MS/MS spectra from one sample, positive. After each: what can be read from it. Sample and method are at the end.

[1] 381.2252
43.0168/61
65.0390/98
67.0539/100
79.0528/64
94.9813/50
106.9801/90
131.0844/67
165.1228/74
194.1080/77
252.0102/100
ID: Low-mass fragments fit 67.0539 C5H7+, 65.0390 C5H5+, 43.0168 C2H3O+. Retention time: 1.9 min.

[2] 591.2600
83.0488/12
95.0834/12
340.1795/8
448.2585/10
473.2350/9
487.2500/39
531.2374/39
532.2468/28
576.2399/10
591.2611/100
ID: Mass differences fit C2H4O2 to 531.2374. Retention time: 5.0 min.

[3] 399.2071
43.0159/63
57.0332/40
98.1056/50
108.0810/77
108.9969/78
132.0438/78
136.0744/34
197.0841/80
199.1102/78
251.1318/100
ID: Low-mass fragments fit 108.0810 C7H10N+, 57.0332 C3H5O+. Retention time: 2.2 min.

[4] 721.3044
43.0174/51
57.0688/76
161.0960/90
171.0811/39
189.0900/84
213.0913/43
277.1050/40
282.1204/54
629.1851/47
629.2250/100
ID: Tentative composition C34H50NaO15+. A better scan would help confirm this. Confidence 0.70. Retention time: 3.7 min.
Annotated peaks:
  282.1204 C16H19NaO3+•
  213.0913 C14H13O2+
  189.0900 C12H13O2+
  171.0811 C12H11O+
  161.0960 C11H13O+
  57.0688 C4H9+
  43.0174 C2H3O+

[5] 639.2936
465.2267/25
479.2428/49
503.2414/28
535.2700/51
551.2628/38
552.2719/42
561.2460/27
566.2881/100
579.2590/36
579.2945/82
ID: Mass differences fit C6H6 to 561.2460. Retention time: 5.5 min.

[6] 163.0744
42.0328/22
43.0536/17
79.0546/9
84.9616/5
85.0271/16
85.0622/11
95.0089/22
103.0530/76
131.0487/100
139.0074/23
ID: Ion C10H11O2+, likely [M+H]+ of C10H10O2; structure open. Confidence 0.72. Retention time: 0.7 min.
Chance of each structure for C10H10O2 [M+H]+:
  2-Methoxy-4-allylidene-2,5-cyclohexadiene-1-one, C=CC=C1C=CC(=O)C(OC)=C1, p=17%
  Methylcinnamate, COC(=O)C=Cc1ccccc1, p=10%
  something else, p=73%
Annotated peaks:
  131.0487 C9H7O+
  103.0530 C8H7+
  85.0271 C4H5O2+
  79.0546 C6H7+
  43.0536 C3H7+

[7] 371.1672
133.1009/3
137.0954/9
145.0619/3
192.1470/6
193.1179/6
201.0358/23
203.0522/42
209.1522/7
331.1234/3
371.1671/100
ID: Tentative composition C16H28NaO8+. Confidence 0.84. Retention time: 1.5 min.
Annotated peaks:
  371.1671 C16H28NaO8+ precursor
  203.0522 C6H12NaO6+
  201.0358 C6H10NaO6+
  193.1179 C10H18NaO2+
  145.0619 C8H10NaO+
  137.0954 C9H13O+
  133.1009 C10H13+

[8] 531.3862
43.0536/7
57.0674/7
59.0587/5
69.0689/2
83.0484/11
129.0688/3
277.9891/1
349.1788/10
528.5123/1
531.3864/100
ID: Tentative composition C27H56NaO8+. This ion alone may not settle the call. Retention time: 4.0 min.

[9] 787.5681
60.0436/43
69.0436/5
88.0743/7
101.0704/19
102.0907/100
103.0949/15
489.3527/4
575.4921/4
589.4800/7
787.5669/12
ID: Low-mass fragments fit 101.0704 C4H9N2O+, 88.0743 C4H10NO+, 69.0436 C3H5N2+, 60.0436 C2H6NO+. Retention time: 9.7 min.

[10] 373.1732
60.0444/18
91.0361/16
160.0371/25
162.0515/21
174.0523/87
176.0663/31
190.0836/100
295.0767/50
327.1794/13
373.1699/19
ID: Low-mass fragments fit 60.0444 C2H6NO+. Retention time: 1.7 min.

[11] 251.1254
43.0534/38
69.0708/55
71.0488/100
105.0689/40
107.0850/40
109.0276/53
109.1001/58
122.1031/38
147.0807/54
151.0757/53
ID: Tentative composition C12H20NaO4+. Confidence 0.69. Retention time: 1.8 min.
Annotated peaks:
  151.0757 C9H11O2+
  147.0807 C10H11O+
  109.1001 C8H13+
  109.0276 C6H5O2+
  107.0850 C8H11+
  105.0689 C8H9+
  71.0488 C4H7O+
  69.0708 C5H9+
  43.0534 C3H7+

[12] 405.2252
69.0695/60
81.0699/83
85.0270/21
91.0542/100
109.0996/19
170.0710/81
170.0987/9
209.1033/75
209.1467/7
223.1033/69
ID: Low-mass fragments fit 91.0542 C7H7+, 81.0699 C6H9+, 69.0695 C5H9+. Commonly read as 91.0542 (benzyl or tropylium), though other structures fit. Retention time: 2.5 min.

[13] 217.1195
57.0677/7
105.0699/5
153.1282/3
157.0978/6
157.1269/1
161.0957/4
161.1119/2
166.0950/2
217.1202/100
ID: Mass differences fit C2H4O2 to 157.0978. Low-mass fragments fit 105.0699 C8H9+. Retention time: 1.8 min.

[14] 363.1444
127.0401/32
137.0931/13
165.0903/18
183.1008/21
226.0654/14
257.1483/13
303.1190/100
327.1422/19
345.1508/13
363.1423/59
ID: Tentative composition C19H23O7+. Much of the strong signal is not assigned to this ion. Retention time: 1.4 min.

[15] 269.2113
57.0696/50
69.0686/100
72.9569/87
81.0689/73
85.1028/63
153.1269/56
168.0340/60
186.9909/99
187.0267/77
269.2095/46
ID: Tentative composition C16H29O3+. Much of the strong signal is not assigned to this ion. Retention time: 2.5 min.

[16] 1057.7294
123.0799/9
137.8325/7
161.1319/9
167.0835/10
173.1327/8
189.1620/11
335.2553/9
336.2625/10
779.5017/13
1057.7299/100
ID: Low-mass fragments fit 173.1327 C13H17+, 161.1319 C12H17+. Retention time: 7.2 min.

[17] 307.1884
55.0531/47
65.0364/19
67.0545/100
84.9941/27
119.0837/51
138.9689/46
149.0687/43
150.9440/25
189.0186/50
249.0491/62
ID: Low-mass fragments fit 67.0545 C5H7+, 55.0531 C4H7+. Retention time: 2.2 min.

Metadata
Species: Thapsia garganica
Preparation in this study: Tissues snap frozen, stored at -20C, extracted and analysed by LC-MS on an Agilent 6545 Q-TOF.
Project: Thapsia Chemical Defense
